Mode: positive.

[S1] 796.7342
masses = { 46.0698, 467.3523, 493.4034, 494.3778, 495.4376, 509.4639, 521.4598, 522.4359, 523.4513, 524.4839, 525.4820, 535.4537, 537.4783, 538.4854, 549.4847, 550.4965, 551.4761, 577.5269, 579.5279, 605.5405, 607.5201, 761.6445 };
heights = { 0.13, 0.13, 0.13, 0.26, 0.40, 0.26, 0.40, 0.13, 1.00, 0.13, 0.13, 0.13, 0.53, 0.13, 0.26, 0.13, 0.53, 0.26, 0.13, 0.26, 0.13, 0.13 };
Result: Tentative composition C49H98NO6+. Much of the strong signal is not assigned to this ion. Observed at 598 s.

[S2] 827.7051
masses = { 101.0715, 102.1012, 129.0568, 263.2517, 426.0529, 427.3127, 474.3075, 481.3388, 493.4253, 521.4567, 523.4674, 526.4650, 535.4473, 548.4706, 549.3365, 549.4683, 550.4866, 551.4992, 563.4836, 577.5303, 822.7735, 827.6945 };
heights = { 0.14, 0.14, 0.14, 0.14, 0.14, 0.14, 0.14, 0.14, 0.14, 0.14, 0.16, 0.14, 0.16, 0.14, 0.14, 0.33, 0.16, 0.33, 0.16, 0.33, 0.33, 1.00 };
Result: Tentative composition C51H96NaO6+. This ion alone may not settle the call. Much of the strong signal is not assigned to this ion. Observed at 598 s.

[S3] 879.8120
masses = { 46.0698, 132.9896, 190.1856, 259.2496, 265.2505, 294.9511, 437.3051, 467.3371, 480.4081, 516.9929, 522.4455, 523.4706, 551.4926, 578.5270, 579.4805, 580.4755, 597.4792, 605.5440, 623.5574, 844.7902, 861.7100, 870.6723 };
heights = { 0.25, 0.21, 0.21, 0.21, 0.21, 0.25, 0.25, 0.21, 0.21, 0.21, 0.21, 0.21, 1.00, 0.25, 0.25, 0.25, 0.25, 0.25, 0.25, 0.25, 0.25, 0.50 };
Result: Tentative composition C54H107N2O6+. This ion alone may not settle the call. Observed at 599 s.

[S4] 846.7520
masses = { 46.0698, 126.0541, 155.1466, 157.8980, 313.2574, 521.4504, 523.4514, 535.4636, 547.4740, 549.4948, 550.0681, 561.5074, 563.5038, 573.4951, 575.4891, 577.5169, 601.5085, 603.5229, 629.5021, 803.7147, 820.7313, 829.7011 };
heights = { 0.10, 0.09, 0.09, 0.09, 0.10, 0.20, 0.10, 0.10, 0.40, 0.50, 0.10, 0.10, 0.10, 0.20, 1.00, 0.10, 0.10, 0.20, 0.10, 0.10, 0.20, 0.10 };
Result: Tentative composition C53H100NO6+. Class: Glycerolipids. Confidence 0.82. Observed at 599 s.
Peaks: 803.7147 C51H95O6+ loss of C2H5N | 573.4951 C37H65O4+ | 563.5038 C36H67O4+ | 549.4948 C35H65O4+ | 547.4740 C35H63O4+ | 313.2574 C22H33O+

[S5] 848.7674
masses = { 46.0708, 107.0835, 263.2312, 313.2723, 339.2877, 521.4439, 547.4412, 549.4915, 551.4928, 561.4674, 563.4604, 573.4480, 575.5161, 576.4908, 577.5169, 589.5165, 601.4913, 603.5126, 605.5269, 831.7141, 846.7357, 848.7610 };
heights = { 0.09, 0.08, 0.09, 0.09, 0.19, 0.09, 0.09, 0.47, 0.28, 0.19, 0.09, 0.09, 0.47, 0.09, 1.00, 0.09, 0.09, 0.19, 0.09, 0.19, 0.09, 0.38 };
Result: Tentative composition C53H102NO6+. Class: Glycerolipids. Confidence 0.87. Observed at 599 s.
Peaks: 549.4915 C35H65O4+

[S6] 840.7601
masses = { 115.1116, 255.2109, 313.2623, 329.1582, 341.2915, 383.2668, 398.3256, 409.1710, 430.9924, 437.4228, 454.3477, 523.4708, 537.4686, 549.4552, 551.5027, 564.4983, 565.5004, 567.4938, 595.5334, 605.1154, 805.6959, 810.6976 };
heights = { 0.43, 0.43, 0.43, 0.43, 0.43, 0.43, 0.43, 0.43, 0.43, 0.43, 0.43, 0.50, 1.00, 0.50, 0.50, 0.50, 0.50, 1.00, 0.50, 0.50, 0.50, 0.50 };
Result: Tentative composition C51H102NO7+. This ion alone may not settle the call. Observed at 600 s.

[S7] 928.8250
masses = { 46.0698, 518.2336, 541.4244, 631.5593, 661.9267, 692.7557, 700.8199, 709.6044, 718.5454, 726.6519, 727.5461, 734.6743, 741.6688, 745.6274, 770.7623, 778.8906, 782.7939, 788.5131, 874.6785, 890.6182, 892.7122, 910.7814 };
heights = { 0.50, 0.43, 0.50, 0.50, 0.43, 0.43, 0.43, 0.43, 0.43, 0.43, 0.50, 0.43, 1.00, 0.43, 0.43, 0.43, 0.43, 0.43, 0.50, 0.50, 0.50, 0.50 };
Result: Tentative composition C59H110NO6+. Much of the strong signal is not assigned to this ion. Observed at 600 s.

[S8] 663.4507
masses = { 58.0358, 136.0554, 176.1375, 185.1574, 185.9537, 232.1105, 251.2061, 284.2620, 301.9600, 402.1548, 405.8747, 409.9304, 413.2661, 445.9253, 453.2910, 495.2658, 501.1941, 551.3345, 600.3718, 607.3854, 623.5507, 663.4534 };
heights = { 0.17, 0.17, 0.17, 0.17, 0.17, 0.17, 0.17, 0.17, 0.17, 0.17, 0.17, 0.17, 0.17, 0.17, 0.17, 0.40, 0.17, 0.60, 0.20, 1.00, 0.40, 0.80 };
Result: Tentative composition C42H64O4P+. This spectrum alone may not be enough to confirm it. Observed at 601 s.

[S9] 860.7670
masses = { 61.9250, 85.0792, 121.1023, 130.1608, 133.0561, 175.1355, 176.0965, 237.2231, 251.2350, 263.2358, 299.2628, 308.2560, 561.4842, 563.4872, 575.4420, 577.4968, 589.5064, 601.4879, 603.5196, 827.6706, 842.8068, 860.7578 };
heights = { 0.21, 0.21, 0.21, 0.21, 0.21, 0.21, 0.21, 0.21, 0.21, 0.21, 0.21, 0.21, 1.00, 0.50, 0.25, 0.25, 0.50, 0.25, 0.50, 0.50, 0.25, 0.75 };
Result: Low-mass fragments fit 130.1608 C8H20N+, 121.1023 C9H13+. Observed at 601 s.

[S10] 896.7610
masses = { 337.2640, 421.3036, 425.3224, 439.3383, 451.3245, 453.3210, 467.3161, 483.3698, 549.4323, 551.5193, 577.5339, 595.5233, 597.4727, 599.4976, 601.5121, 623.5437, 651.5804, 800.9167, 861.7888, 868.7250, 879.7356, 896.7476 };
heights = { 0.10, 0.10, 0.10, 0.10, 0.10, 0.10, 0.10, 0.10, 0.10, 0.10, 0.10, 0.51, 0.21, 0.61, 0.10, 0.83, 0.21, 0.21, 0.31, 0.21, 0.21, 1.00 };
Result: Tentative composition C57H102NO6+. This scan alone may not settle the call. Confidence 0.86. Observed at 601 s.
Peaks: 651.5804 C44H75O3+ | 623.5437 C42H71O3+ | 577.5339 C41H69O+ | 551.5193 C39H67O+ | 467.3161 C30H43O4+ | 451.3245 C30H43O3+ | 439.3383 C33H43+ | 425.3224 C32H41+

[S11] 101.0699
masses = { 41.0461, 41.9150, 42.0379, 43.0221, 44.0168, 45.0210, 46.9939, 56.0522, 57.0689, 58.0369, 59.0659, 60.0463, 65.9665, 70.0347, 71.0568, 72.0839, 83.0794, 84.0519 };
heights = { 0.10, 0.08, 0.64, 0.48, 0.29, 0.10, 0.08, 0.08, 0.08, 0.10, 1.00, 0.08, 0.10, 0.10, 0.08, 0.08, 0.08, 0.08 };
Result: Low-mass fragments fit 57.0689 C4H9+. Observed at 601 s.

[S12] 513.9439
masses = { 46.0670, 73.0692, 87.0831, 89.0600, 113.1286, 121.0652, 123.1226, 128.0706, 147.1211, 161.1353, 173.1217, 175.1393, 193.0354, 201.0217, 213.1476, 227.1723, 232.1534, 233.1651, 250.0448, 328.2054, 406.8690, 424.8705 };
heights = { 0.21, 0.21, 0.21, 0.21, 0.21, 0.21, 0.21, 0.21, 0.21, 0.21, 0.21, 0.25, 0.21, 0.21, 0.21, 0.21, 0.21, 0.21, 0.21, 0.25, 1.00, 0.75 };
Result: Low-mass fragments fit 89.0600 C4H9O2+, 46.0670 C2H8N+. Often a marker: 89.0600 (polyethylene glycol unit); isomers are possible. Observed at 601 s.

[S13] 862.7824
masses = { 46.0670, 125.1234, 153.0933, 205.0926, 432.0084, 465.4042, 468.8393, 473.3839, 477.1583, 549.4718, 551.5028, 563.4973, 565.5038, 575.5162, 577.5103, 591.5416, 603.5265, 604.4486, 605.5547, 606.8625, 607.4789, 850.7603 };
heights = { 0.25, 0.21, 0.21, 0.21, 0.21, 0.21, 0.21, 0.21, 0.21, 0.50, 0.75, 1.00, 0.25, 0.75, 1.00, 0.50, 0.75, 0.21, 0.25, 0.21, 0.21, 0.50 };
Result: Tentative composition C54H104NO6+. Observed at 601 s.

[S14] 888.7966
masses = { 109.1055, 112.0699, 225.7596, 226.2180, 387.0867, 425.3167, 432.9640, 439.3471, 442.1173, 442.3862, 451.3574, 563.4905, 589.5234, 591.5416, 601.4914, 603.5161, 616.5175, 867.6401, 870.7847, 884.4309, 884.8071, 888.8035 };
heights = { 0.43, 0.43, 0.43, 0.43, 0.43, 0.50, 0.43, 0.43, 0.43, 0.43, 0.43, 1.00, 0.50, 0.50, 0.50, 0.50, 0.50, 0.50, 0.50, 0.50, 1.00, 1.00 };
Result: Tentative composition C56H106NO6+. Much of the strong signal is not assigned to this ion. Observed at 601 s.

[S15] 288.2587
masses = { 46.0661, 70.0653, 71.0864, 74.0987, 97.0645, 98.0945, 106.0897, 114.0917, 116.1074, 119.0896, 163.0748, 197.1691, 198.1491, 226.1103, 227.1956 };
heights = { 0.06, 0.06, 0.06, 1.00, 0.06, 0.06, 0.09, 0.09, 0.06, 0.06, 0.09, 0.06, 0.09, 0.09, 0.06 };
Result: Low-mass fragments fit 71.0864 C5H11+, 70.0653 C4H8N+, 46.0661 C2H8N+. Observed at 602 s.

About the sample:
Organism or sample type: Haliotis discus hannai
MS platform: ABI Sciex 5600 TripleTOF
Study design: Juvenile Pacific abalone were acclimated at 10 °C or 30 °C for 62 days, then exposed to acute 31 °C heat stress. Hepatopancreas metabolomes were compared before and after heat exposure to study metabolic adaptation to heat.
Material: hepatopancreas
Method: positive ion mode, HILIC
Acclimation: 30 °C for 62 days
Treatment: 31 °C acute heat for 3 hours
Sample: heat exposure: group H exposure to 31°C for 3hours
Data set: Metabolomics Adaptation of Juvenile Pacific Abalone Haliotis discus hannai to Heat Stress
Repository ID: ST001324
